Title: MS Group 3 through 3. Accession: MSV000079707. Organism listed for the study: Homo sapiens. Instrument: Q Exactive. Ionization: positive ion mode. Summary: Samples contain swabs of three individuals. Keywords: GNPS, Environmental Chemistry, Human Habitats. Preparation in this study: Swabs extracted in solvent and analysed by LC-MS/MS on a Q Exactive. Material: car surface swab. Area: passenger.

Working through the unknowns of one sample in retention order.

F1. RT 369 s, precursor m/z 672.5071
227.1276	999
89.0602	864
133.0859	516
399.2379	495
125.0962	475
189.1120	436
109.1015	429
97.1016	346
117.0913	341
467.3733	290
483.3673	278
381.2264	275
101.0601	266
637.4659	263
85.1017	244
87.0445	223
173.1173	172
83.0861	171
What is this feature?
Ion formula probably C37H70NO9+.
Peak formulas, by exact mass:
83.0861 C6H11+
85.1017 C6H13+
87.0445 C4H7O2+
97.1016 C7H13+
101.0601 C5H9O2+
109.1015 C8H13+
117.0913 C6H13O2+
125.0962 C8H13O+
173.1173 C9H17O3+
189.1120 C9H17O4+
227.1276 C12H19O4+
399.2379 C21H35O7+
467.3733 C28H51O5+
483.3673 C28H51O6+
637.4659 C37H65O8+ (H2O + NH3 lost)

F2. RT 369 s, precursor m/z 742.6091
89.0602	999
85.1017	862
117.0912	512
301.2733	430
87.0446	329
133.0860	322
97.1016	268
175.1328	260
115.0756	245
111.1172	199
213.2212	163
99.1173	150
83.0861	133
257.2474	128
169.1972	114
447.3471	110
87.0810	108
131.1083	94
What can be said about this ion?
Fragments with one fitting formula: 117.0912 C6H13O2+, 115.0756 C6H11O2+, 111.1172 C8H15+, 99.1173 C7H15+, 97.1016 C7H13+, 89.0602 C4H9O2+, 87.0810 C5H11O+, 87.0446 C4H7O2+, 85.1017 C6H13+, 83.0861 C6H11+.

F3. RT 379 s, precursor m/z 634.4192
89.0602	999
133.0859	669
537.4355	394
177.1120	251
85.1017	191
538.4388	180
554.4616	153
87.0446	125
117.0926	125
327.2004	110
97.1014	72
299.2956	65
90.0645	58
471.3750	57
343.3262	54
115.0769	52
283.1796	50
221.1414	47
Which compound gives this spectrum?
Ion C29H64NO11S+, likely [M+NH4]+ of C29H60O11S; structure open. Confidence 0.86.
Peak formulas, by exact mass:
85.1017 C6H13+
87.0446 C4H7O2+
89.0602 C4H9O2+
97.1014 C7H13+
177.1120 C8H17O4+
299.2956 C19H39O2+
537.4355 C29H61O8+ (H3NO3S lost)
Candidates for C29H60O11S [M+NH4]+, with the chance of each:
CCCCCCCCCCCCCCCOCCOCCOCCOCCOCCOCCOCCOS(=O)(=O)O (in silico) (0.15)
other (0.85)

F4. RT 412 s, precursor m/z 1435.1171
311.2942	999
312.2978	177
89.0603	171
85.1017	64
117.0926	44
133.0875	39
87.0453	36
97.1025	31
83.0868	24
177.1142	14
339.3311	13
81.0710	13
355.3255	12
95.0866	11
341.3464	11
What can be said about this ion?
Fragments with one fitting formula: 89.0603 C4H9O2+, 85.1017 C6H13+.

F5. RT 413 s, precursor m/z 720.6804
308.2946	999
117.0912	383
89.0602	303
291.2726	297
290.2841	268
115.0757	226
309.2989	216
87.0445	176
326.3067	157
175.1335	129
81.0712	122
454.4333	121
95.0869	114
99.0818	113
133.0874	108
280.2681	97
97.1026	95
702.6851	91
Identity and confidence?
Fragments with one fitting formula: 117.0912 C6H13O2+, 115.0757 C6H11O2+, 89.0602 C4H9O2+, 87.0445 C4H7O2+.

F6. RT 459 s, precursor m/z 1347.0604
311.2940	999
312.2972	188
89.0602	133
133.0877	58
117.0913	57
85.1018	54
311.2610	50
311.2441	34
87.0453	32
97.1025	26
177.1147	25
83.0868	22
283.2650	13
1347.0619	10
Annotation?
Fragments with one fitting formula: 117.0913 C6H13O2+, 89.0602 C4H9O2+, 85.1018 C6H13+.

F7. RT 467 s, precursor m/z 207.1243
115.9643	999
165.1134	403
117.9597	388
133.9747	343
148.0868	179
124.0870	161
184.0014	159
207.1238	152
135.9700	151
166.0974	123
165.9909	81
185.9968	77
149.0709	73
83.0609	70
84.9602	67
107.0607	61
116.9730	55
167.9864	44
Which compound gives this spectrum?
Composition C10H15N4O+; not identified further. This scan alone may not settle the call. Some main peaks are unassigned, so the spectrum may be mixed.

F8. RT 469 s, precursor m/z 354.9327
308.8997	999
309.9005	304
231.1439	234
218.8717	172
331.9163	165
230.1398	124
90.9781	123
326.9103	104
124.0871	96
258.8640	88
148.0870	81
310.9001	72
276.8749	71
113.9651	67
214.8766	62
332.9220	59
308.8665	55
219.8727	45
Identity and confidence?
Likely inorganic or metal-containing ion. Confidence 0.80.
